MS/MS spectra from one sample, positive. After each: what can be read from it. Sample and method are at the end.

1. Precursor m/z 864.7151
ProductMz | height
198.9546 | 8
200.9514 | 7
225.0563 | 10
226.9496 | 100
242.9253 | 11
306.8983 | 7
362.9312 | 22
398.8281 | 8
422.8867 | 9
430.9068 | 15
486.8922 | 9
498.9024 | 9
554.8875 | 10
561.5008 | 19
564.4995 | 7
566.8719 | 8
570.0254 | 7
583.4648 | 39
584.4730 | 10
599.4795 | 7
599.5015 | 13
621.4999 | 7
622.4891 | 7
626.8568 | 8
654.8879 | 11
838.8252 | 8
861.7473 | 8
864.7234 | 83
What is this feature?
Best ion formula, uncertain: C55H94NO6+. It comes off at 13.0 min.

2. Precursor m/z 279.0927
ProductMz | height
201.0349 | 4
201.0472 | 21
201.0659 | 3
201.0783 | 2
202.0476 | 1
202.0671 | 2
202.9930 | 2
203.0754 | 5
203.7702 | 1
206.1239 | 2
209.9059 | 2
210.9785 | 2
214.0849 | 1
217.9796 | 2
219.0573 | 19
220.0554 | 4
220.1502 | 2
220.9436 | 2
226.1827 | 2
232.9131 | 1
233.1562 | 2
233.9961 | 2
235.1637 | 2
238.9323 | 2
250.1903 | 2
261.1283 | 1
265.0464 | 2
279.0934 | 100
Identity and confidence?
Best ion formula, uncertain: C18H16OP+. A better scan would help confirm this. It comes off at 12.4 min.

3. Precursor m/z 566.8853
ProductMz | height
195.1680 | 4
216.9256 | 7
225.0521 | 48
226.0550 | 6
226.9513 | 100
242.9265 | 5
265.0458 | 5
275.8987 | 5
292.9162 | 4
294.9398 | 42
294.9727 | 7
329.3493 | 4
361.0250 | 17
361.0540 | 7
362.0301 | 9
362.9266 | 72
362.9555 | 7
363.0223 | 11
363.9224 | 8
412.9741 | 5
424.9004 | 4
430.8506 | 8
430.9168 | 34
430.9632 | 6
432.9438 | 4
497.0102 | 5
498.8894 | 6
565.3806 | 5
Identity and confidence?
Reads as inorganic or metal-containing ion. Confidence 0.80. It comes off at 12.9 min.

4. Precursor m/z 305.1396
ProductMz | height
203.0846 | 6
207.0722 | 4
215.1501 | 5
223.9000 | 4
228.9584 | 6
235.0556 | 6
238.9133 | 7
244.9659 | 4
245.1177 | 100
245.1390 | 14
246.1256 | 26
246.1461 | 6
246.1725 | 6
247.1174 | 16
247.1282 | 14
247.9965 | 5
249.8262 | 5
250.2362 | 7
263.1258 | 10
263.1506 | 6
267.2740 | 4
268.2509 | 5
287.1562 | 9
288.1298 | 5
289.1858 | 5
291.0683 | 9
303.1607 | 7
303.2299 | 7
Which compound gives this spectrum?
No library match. No confident formula. Mass differences fit C2H2O to 263.1258, C2H4O2 to 245.1177. It comes off at 13.6 min.

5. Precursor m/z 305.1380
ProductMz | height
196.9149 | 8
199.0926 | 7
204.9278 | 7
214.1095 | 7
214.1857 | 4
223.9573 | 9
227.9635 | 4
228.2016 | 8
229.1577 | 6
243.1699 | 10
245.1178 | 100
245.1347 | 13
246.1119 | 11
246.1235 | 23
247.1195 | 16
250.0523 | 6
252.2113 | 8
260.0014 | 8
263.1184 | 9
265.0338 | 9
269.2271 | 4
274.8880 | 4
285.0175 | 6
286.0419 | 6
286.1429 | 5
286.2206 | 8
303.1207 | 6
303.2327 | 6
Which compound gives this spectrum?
Best ion formula, uncertain: C15H22NaO5+. Confidence 0.56. It comes off at 13.1 min.
Fragment ions: 199.0926: C8H16NaO4+

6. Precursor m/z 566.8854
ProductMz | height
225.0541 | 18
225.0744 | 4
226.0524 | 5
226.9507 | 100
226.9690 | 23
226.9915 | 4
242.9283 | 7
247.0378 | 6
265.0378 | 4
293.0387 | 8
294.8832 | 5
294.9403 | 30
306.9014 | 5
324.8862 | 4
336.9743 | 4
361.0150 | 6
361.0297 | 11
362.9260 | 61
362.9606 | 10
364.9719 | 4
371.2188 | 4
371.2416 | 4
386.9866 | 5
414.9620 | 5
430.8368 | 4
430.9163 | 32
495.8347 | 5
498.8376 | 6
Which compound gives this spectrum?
Reads as inorganic or metal-containing ion. Confidence 0.80. It comes off at 11.7 min.

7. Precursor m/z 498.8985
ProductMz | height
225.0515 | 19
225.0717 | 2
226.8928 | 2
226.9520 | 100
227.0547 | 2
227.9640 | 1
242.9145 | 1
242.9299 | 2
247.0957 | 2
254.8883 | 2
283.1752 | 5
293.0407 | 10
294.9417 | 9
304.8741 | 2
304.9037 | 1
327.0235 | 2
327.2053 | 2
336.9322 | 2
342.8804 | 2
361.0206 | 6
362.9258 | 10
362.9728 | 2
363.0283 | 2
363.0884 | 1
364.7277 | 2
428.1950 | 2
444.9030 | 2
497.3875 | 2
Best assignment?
Reads as inorganic or metal-containing ion. Confidence 0.80. It comes off at 13.4 min.

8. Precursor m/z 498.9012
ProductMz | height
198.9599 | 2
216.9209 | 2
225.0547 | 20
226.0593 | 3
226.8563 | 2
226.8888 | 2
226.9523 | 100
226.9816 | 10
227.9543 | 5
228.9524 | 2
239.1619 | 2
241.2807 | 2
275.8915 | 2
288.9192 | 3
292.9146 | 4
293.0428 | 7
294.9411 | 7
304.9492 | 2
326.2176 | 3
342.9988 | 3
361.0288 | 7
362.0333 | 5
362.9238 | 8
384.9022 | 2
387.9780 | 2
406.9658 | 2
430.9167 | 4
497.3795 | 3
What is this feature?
Reads as inorganic or metal-containing ion. Confidence 0.80. It comes off at 11.3 min.

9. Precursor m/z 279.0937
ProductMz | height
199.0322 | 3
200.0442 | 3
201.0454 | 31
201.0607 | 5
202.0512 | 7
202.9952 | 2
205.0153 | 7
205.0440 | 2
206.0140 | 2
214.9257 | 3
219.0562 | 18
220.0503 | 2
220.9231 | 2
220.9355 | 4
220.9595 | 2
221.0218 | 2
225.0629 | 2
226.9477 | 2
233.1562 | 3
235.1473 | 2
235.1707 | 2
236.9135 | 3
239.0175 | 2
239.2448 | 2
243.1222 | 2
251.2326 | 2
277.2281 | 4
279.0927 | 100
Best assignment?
Tentatively Triphenylphosphine oxide, O=P(c1ccccc1)(c1ccccc1)c1ccccc1 (C18H15OP, [M+H]+). It comes off at 11.4 min.

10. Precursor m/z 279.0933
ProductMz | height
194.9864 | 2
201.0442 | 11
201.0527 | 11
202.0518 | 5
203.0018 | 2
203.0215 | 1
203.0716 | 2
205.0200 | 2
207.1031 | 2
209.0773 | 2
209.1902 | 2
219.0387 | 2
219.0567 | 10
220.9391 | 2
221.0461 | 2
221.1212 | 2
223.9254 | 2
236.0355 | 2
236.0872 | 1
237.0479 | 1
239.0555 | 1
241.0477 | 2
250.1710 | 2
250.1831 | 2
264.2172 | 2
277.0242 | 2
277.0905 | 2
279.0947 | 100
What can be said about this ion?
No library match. No confident formula. Mass differences fit HNCO to 236.0872, C6H6 to 201.0442. It comes off at 9.3 min.

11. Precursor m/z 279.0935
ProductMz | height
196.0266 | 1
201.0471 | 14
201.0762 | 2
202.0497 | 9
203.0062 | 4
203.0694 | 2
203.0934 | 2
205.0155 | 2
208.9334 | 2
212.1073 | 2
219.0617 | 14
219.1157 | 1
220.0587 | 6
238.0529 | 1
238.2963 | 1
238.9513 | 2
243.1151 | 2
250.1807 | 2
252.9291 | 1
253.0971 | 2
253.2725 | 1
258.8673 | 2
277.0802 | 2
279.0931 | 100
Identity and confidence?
Tentatively Triphenylphosphine oxide, O=P(c1ccccc1)(c1ccccc1)c1ccccc1 or a related isomer (C18H15OP, [M+H]+). It comes off at 9.9 min.

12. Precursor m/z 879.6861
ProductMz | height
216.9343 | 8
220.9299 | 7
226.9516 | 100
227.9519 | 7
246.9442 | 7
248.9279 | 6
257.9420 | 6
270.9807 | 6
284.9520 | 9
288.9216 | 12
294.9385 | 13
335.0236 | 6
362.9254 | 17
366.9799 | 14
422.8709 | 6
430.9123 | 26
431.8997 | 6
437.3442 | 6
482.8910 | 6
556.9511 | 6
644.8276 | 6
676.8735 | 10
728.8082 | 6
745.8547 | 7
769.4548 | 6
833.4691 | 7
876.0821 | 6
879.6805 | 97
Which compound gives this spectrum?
Best ion formula, uncertain: C54H96KO6+. This ion alone may not settle the call. Some main peaks are unassigned, so the spectrum may be mixed. It comes off at 13.0 min.

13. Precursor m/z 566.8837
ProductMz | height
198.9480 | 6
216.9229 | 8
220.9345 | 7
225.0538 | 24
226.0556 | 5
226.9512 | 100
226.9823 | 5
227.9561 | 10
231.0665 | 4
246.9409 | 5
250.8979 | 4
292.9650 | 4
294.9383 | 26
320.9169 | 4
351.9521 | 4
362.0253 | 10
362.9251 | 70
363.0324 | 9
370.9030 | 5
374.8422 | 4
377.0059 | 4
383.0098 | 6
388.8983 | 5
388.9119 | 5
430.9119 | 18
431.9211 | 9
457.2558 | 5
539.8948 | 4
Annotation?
Reads as inorganic or metal-containing ion. Confidence 0.80. It comes off at 10.6 min.

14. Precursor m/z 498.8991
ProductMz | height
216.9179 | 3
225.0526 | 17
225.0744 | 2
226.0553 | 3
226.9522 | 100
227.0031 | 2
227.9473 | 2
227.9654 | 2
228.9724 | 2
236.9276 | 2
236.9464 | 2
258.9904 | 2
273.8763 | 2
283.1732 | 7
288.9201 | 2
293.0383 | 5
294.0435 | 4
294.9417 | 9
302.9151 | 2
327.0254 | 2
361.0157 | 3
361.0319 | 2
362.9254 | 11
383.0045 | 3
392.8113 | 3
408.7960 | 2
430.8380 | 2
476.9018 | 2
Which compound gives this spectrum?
Reads as inorganic or metal-containing ion. Confidence 0.80. It comes off at 12.4 min.

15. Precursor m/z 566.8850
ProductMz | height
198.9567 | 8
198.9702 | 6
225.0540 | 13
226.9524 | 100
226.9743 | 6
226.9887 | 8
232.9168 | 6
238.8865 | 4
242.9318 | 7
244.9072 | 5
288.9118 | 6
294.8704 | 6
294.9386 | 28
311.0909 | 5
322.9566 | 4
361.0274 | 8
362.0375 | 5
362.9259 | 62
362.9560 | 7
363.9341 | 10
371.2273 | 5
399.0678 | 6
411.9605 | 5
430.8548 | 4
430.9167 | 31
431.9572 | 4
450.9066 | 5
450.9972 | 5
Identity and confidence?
Reads as inorganic or metal-containing ion. Confidence 0.80. It comes off at 9.4 min.

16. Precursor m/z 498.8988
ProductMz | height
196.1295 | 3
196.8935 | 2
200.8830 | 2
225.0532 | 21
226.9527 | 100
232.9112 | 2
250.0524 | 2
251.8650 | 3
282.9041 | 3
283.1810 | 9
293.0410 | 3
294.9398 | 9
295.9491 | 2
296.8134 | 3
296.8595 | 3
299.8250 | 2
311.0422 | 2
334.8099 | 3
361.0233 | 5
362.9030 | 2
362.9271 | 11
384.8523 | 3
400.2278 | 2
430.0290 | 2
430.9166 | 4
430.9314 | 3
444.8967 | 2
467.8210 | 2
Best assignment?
Reads as inorganic or metal-containing ion. Confidence 0.80. It comes off at 10.1 min.

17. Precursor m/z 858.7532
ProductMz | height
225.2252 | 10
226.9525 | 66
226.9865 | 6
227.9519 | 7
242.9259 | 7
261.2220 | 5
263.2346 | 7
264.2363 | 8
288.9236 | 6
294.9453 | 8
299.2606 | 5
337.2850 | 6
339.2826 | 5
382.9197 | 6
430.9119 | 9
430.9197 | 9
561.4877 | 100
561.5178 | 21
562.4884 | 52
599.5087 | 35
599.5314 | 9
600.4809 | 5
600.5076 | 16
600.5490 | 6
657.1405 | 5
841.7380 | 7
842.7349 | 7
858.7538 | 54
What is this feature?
Best ion formula, uncertain: C54H100NO6+. Likely class: Glycerolipids. Confidence 0.75. It comes off at 13.0 min.
Fragment ions: 858.7538: C54H100NO6+ (precursor) | 841.7380: C54H97O6+ (loss of NH3) | 599.5314: C36H71O6+ | 599.5087: C39H67O4+ | 562.4884: C35H64NO4+ | 561.4877: C36H65O4+ | 299.2606: C18H35O3+ | 263.2346: C18H31O+ | 261.2220: C18H29O+

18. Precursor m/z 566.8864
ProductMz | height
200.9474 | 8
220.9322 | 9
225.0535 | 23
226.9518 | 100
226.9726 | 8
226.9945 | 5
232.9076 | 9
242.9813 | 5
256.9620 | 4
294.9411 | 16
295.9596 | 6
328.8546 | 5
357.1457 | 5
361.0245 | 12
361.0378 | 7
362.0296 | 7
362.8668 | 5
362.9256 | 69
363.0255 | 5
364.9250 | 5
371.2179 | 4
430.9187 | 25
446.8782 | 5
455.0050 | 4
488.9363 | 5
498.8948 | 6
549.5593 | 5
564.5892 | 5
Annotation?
Reads as inorganic or metal-containing ion. Confidence 0.80. It comes off at 11.2 min.

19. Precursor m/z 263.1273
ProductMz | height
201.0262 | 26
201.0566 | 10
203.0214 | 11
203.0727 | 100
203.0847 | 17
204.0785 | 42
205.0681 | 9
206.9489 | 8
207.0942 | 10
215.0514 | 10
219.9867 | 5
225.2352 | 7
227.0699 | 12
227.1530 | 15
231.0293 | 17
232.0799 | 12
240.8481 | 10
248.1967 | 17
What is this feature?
Best ion formula, uncertain: C15H19O4+. This spectrum alone may not be enough to confirm it. Confidence 0.57. It comes off at 12.0 min.
Fragment ions: 203.0727: C12H11O3+ (loss of C3H8O) | 201.0566: C12H9O3+ (loss of C3H10O)
